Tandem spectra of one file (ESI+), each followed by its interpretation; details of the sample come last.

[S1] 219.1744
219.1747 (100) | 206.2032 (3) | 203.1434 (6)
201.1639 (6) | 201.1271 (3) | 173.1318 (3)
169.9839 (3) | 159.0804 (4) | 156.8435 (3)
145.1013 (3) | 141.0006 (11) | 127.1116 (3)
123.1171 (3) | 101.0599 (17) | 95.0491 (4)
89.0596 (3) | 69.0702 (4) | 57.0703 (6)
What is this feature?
Likely formula C15H22O ([M+H]+, ion C15H23O+). Elutes at 35.2 min.

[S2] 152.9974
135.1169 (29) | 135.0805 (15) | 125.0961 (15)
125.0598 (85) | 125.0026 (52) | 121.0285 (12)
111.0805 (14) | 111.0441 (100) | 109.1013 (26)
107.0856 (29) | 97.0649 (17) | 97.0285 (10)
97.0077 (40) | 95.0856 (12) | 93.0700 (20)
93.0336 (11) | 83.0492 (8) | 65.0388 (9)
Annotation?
Mass differences fit CO to 125.0026. Elutes at 35.7 min.

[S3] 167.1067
167.1068 (100) precursor | 149.1326 (18) | 149.0963 (18) C10H13O+ loss of H2O
149.0450 (8) | 149.0238 (6) | 139.0755 (15) C8H11O2+ loss of C2H4
139.0183 (21) | 125.0962 (8) C8H13O+ loss of C2H2O | 123.0233 (24)
121.1013 (22) C9H13+ loss of CH2O2 | 121.0649 (6) C8H9O+ loss of C2H6O | 111.0207 (11)
109.0649 (9) C7H9O+ loss of C3H6O | 107.0856 (23) C8H11+ loss of C2H4O2 | 105.0336 (8) C7H5O+ loss of C3H10O
97.0285 (9) C5H5O2+ loss of C5H10 | 93.0700 (11) C7H9+ loss of C3H6O2 | 81.0699 (6) C6H9+ loss of C4H6O2
What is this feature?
Composition C10H15O2+; not identified further. Possibly formed in the source. Elutes at 36.1 min.

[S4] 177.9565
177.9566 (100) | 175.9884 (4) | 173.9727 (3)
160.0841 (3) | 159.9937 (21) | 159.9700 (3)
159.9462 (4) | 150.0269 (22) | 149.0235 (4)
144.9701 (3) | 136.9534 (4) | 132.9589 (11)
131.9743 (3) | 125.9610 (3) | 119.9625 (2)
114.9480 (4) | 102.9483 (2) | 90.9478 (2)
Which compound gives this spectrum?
Probably not a sample metabolite as such: iron adduct ion, FeC3H6O5+. Elutes at 36.6 min.

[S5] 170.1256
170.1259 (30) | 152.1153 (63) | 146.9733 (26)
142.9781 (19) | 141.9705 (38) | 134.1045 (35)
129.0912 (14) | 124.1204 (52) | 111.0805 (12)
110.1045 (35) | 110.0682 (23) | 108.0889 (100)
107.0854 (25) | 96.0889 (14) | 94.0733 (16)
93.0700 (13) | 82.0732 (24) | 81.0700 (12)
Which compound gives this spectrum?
Composition C10H17O2+; not identified further. The selected precursor is its M+1 isotope peak. Elutes at 37.4 min.

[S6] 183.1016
183.1014 (8) precursor | 165.1276 (8) | 165.0914 (7) C10H13O2+ loss of H2O
147.1171 (6) | 137.1328 (7) | 137.0962 (8) C9H13O+ loss of CH2O2
131.9743 (5) | 127.0155 (7) | 123.1169 (13)
123.0806 (8) C8H11O+ loss of C2H4O2 | 109.1013 (9) C8H13+ loss of C2H2O3 | 105.0336 (100) C7H5O+ loss of C3H10O2
98.9843 (8) | 95.0856 (12) C7H11+ loss of C3H4O3 | 81.0700 (8) C6H9+
Which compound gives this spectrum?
Likely formula C10H14O3 ([M+H]+, ion C10H15O3+). Elutes at 37.6 min.

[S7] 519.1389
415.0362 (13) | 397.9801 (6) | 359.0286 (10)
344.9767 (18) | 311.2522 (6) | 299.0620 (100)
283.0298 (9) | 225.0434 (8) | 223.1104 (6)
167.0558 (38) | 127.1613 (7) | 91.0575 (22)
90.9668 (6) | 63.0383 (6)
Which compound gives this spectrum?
Reads as siloxane background ion. Elutes at 37.8 min.

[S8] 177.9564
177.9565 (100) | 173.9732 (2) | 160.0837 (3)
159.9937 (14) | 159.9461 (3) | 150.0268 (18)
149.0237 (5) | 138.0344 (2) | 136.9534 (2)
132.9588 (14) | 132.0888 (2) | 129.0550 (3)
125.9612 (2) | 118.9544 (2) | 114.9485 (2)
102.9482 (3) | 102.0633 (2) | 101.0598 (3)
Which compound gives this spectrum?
Probably not a sample metabolite as such: iron adduct ion, FeC3H6O5+. Elutes at 37.8 min.

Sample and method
Listed for the study as a whole: Synechococcus, environmental samples
Instrument: Q Exactive HF
Preparation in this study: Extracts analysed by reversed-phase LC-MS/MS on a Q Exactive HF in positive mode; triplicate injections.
Method: positive mode LC-MS/MS, Q Exactive HF
Dataset: DOM Interlab-LCMS 2021 - Lab24
Tags: InterLab Study, DOM
